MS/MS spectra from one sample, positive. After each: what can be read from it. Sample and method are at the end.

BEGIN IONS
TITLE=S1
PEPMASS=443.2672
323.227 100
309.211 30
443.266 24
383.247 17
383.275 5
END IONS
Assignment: Candidate ion formulas, none certain: C29H35N2O2+ 0.11. Precursor loses C2H4O2 to 383.247. Elutes at 3.2 min.

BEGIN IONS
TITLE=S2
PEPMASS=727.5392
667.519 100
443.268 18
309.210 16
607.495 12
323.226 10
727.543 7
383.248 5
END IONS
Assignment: Candidate ion formulas, none certain: C40H76N2O7P+ 0.19. Precursor loses C2H4O2 to 667.519. Elutes at 3.2 min.

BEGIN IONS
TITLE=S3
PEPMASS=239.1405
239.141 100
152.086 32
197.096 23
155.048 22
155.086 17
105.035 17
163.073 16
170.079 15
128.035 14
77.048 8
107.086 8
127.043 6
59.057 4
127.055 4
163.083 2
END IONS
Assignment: Low-mass fragments fit 107.086 C8H11+. Elutes at 3.2 min.

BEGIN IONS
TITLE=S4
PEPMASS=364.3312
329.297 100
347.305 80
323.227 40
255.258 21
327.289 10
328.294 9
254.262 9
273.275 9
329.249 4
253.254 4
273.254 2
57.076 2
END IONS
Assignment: Tentative composition C22H42N3O+. Another ion of the same compound would help confirm this. Estimated probability 0.72. Elutes at 3.2 min.
Peak assignments: m/z 253.254 C17H33O+; m/z 329.297 C22H37N2+; m/z 347.305 C22H39N2O+

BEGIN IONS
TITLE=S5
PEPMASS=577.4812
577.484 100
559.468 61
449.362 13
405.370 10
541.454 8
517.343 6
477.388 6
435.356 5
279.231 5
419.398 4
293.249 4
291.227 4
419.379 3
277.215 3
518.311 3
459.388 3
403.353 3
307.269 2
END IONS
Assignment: Tentative composition C36H65O5+. This scan alone may not settle the call. Elutes at 3.3 min.

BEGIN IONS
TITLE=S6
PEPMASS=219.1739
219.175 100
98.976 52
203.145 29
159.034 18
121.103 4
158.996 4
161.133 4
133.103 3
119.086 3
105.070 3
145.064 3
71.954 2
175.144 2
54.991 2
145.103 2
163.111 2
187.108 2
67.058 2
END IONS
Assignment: Low-mass fragments fit 161.133 C12H17+, 133.103 C10H13+, 119.086 C9H11+, 105.070 C8H9+. Elutes at 3.3 min.

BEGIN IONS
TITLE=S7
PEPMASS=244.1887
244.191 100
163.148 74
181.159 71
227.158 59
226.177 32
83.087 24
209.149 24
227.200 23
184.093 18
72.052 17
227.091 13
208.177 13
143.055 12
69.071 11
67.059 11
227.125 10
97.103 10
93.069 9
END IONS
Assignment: Tentative composition C13H26NO3+. This scan alone may not settle the call. Elutes at 3.3 min.

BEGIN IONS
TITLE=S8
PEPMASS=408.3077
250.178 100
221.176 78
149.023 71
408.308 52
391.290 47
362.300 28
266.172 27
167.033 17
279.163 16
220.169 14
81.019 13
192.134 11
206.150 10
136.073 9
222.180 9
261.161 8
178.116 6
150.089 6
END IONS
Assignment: Tentative composition C24H42NO4+. This scan alone may not settle the call. Elutes at 3.3 min.

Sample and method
Study organism: Homo sapiens
Dataset: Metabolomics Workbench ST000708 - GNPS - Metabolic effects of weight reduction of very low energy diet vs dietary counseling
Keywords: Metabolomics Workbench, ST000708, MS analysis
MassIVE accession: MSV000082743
